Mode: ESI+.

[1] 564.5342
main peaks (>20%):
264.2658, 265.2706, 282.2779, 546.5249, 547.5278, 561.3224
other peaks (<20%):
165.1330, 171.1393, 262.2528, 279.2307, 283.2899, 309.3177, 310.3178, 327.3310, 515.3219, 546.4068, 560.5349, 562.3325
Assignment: Composition C36H70NO3+; not identified further. This scan alone may not settle the call. Some main peaks are unassigned, so the spectrum may be mixed. Elutes at 10.1 min.

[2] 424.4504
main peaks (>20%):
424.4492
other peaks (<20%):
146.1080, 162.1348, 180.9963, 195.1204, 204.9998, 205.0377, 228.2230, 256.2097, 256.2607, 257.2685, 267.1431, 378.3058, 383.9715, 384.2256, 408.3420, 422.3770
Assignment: Best ion formula, uncertain: C28H58NO+. This scan alone may not settle the call. Elutes at 10.1 min.

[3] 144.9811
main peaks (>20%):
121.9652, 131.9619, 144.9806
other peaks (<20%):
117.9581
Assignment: Reads as inorganic or metal-containing ion. Elutes at 10.1 min.

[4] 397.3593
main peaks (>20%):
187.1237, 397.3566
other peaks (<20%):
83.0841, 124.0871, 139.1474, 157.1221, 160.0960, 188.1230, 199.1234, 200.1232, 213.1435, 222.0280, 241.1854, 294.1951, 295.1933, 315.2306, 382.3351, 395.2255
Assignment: Best ion formula, uncertain: C27H45N2+. This scan alone may not settle the call. Elutes at 10.1 min.

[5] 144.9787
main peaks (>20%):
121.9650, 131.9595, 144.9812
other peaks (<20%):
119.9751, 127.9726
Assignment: Reads as inorganic or metal-containing ion. This scan alone may not settle the call. Elutes at 10.2 min.

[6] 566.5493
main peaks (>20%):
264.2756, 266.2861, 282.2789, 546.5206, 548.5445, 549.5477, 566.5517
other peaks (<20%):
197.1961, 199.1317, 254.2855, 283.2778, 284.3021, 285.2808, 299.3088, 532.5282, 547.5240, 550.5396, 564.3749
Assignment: Composition C36H72NO3+; not identified further. Elutes at 10.2 min.

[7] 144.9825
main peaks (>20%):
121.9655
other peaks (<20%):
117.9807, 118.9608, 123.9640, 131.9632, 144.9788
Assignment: Reads as inorganic or metal-containing ion. Elutes at 10.2 min.

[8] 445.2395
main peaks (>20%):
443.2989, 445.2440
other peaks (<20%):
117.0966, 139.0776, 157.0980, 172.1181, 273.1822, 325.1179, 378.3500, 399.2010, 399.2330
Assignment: Precursor loses CH2O2 to 399.2330. Small ions: 172.1181 C6H14N5O+. Elutes at 10.2 min.

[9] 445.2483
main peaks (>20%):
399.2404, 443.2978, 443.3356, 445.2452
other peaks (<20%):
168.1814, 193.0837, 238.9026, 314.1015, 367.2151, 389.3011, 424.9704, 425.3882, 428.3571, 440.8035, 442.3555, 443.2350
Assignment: Best ion formula, uncertain: C28H33N2O3+. This scan alone may not settle the call. Elutes at 10.3 min.

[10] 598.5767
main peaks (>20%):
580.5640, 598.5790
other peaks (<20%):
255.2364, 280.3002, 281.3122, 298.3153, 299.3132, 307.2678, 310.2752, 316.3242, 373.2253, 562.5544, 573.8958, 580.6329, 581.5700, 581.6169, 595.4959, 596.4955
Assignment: C37H76NO4+; most likely C37H75NO4 as [M+H]+. No structure assigned. Elutes at 10.3 min.

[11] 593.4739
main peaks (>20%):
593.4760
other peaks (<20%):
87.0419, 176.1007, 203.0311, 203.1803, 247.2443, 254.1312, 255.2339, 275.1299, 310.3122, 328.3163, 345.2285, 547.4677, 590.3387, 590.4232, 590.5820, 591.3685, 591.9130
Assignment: Best ion formula, uncertain: C36H65O6+. This scan alone may not settle the call. Elutes at 10.4 min.

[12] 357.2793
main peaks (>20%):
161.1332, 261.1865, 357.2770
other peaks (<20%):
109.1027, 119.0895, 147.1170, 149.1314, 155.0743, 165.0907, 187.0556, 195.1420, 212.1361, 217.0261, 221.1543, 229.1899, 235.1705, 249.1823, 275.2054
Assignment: Best ion formula, uncertain: C24H37O2+. Elutes at 10.4 min.

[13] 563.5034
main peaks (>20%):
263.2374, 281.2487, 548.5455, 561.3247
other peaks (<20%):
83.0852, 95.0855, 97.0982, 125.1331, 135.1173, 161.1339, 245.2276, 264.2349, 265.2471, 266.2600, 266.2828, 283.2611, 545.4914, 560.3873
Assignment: Composition C36H67O4+; not identified further. Elutes at 10.4 min.

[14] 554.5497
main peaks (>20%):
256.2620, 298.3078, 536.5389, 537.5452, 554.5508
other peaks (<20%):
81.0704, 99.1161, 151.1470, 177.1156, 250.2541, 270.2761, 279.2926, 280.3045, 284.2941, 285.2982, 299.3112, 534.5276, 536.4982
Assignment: Tentatively the lipid Cer 35:0;O2 (C35H71NO3, [M+H]+). Elutes at 10.4 min.
Peak formulas, by exact mass: 81.0704: C6H9+; 99.1161: C7H15+; 151.1470: C11H19+; 256.2620: C16H34NO+; 284.2941: C18H38NO+; 536.5389: C35H70NO2+ (H2O lost); 554.5508: C35H72NO3+ precursor

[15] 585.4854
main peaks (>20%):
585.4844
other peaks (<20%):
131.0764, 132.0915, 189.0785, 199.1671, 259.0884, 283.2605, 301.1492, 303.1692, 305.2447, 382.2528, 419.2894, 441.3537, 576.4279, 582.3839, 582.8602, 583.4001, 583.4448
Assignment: Composition C36H66NaO4+; not identified further. Another ion of the same compound would help confirm this. Elutes at 10.4 min.

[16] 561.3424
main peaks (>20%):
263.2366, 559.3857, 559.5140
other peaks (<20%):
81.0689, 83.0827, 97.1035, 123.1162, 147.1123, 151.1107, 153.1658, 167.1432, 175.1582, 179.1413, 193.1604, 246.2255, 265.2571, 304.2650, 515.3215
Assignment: Best ion formula, uncertain: C32H49O8+. Elutes at 10.5 min.

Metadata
Organism: Homo sapiens
Instrument: maXis
Study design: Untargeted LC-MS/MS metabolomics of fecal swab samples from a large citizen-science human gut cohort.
Material: feces
Extract: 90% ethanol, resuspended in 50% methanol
Title: AmericanGut3K dataset
